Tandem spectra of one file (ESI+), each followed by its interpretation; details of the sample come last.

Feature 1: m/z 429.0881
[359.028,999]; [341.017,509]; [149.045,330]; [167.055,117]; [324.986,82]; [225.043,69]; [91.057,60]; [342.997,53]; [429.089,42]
Likely siloxane background ion. tR 23.2 min.

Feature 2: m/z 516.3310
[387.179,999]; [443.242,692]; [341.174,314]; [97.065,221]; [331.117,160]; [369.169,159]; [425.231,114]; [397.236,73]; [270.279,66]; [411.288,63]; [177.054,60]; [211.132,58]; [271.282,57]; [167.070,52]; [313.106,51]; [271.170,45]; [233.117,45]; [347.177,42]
Likely formula C30H42O6 ([M+NH4]+, ion C30H46NO6+). tR 23.2 min.
Peaks:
  443.242 = C26H35O6+ (loss of C4H11N)
  411.288 = C27H39O3+ (loss of C3H7NO3)
  397.236 = C25H33O4+ (loss of C5H13NO2)
  387.179 = C22H27O6+ (loss of C8H19N)
  341.174 = C21H25O4+ (loss of C9H21NO2)
  331.117 = C18H19O6+ (loss of C12H27N)
  271.170 = C18H23O2+
  270.279 = C17H36NO+
  233.117 = C14H17O3+
  211.132 = C12H19O3+
  177.054 = C10H9O3+
  167.070 = C9H11O3+
  97.065 = C6H9O+

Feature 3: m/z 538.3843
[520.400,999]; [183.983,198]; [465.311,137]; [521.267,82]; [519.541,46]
Ion formula C27H57NO7P+; adduct and structure open. A better scan would help confirm this. Some main peaks are unassigned, so the spectrum may be mixed. tR 23.3 min.

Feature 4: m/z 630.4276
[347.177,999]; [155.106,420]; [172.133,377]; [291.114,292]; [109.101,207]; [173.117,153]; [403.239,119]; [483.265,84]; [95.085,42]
Ion formula probably C37H61NO5P+. tR 23.3 min.
Peaks:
  403.239 = C24H36O3P+
  347.177 = C20H28O3P+
  291.114 = C16H20O3P+
  172.133 = C9H18NO2+
  155.106 = C9H15O2+
  109.101 = C8H13+
  95.085 = C7H11+

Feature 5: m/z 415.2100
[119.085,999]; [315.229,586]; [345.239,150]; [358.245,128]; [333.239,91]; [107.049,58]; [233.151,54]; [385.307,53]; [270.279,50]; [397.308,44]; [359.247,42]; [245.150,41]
Ion formula probably C24H31O6+. A better scan would help confirm this. tR 23.4 min.
Peaks:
  119.085 = C9H11+
  107.049 = C7H7O+
Ranked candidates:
  Schizandrin, COc1cc2c(c(OC)c1OC)-c1c(cc(OC)c(OC)c1OC)CC(C)(O)C(C)C2 as [M+H-H2O]+: 0.14
  CCc1ccc(C2OC3COC(c4ccc(CC)cc4)OC3C(C(O)CO)O2)cc1 as [M+H]+: 0.06
  something else: 0.80

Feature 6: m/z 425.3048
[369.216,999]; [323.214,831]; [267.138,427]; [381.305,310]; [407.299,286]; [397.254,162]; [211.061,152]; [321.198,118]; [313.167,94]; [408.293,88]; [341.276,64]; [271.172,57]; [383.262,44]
Ion formula C28H41O3+; adduct and structure open. A better scan would help confirm this. Some main peaks are unassigned, so the spectrum may be mixed. tR 23.4 min.

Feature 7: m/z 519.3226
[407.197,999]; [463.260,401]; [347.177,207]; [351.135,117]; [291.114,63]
Formula candidates: C30H48O5P+ (score 0.48, explains 97%). Mass differences fit C4H8 to 463.260. tR 23.4 min.

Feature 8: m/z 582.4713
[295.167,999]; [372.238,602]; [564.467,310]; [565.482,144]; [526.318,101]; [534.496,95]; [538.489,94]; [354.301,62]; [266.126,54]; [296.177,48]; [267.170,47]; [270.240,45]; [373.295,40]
Ion formula probably C34H64NO6+. tR 23.6 min.

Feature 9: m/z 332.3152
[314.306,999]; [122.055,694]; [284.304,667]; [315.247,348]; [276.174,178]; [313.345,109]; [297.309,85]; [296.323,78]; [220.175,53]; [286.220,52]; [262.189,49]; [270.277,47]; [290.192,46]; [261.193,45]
Ion formula probably C19H42NO3+. Some main peaks are unassigned, so the spectrum may be mixed. tR 23.6 min.

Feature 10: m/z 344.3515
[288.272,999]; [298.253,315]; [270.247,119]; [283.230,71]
Ion formula C21H46NO2+; adduct and structure open. A better scan would help confirm this. Some main peaks are unassigned, so the spectrum may be mixed. tR 23.7 min.

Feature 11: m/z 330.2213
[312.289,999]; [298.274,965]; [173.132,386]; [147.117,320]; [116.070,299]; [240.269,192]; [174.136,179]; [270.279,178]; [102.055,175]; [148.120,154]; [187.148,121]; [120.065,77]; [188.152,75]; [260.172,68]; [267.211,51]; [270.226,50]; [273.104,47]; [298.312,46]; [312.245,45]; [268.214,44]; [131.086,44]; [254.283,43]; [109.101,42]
Small ions: 173.132 C13H17+, 147.117 C11H15+, 120.065 C4H10NO3+, 116.070 C5H10NO2+, 102.055 C4H8NO2+. tR 23.7 min.

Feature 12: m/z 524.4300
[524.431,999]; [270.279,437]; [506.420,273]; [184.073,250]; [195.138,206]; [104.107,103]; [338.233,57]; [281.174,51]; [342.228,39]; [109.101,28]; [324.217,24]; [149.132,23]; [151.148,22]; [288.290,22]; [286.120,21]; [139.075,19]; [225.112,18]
Mass differences fit H2O to 506.420. Small ions: 149.132 C11H17+, 109.101 C8H13+, 104.107 C5H14NO+. Often a marker: 104.107 (choline); isomers are possible. tR 23.8 min.

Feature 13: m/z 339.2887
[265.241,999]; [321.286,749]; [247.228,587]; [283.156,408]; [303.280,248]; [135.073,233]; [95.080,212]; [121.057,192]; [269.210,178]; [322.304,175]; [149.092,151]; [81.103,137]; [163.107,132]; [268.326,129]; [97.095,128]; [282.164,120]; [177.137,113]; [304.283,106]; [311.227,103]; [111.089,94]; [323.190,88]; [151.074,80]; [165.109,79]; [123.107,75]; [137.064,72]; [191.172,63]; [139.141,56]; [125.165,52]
Ion formula probably C21H39O3+. Some main peaks are unassigned, so the spectrum may be mixed. tR 24.0 min.

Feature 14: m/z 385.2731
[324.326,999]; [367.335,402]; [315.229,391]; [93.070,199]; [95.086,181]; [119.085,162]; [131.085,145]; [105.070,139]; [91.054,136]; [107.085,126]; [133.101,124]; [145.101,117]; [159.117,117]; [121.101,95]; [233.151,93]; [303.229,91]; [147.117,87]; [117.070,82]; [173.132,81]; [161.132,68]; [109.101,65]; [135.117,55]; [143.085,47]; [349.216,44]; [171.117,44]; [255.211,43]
Ion formula probably C25H37O3+. tR 24.0 min.

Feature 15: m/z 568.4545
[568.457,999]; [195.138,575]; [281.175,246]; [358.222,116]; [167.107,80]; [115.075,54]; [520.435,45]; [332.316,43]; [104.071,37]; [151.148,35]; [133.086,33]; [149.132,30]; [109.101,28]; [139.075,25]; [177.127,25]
Ion formula probably C33H62NO6+. tR 24.1 min.
Peaks:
  568.457 = C33H62NO6+ (precursor)
  520.435 = C32H58NO4+ (loss of CH4O2)
  358.222 = C18H32NO6+
  332.316 = C19H42NO3+
  281.175 = C16H25O4+
  195.138 = C12H19O2+
  177.127 = C12H17O+
  167.107 = C10H15O2+
  151.148 = C11H19+
  149.132 = C11H17+
  139.075 = C8H11O2+
  115.075 = C6H11O2+
  109.101 = C8H13+
  104.071 = C4H10NO2+

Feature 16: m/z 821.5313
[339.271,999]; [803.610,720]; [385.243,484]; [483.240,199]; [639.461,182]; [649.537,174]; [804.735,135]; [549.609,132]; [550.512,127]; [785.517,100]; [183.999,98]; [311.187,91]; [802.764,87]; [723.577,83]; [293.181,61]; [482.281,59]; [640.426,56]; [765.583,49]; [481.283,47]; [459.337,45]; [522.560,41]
Ion formula probably C46H78O10P+. A better scan would help confirm this. tR 24.1 min.

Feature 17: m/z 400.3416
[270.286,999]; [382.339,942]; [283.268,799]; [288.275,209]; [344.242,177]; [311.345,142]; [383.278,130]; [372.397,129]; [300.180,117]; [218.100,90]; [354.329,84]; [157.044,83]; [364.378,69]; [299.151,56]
Ion formula probably C23H46NO4+. Some main peaks are unassigned, so the spectrum may be mixed. tR 24.1 min.

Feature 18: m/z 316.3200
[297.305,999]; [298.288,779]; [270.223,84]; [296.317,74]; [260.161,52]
Ion formula C19H42NO2+; adduct and structure open. tR 24.2 min.

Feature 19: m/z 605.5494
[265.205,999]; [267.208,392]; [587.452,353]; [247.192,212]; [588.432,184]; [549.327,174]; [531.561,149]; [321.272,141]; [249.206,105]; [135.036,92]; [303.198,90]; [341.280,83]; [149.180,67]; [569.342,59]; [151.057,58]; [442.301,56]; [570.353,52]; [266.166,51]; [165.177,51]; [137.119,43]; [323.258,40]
Ion formula C39H73O4+; adduct and structure open. A better scan would help confirm this. tR 24.2 min.

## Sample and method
Organism or sample type: Homo sapiens
MS platform: LTQ Orbitrap Velos
Preparation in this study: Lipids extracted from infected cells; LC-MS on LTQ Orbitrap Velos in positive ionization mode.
Material: cells
Dose: MOI 5
Time: 12 h post-infection
Method: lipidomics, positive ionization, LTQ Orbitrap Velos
Treatment: mock infection
Strain: 2B4
Dataset: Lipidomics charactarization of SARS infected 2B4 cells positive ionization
Tags: proteomics
Repository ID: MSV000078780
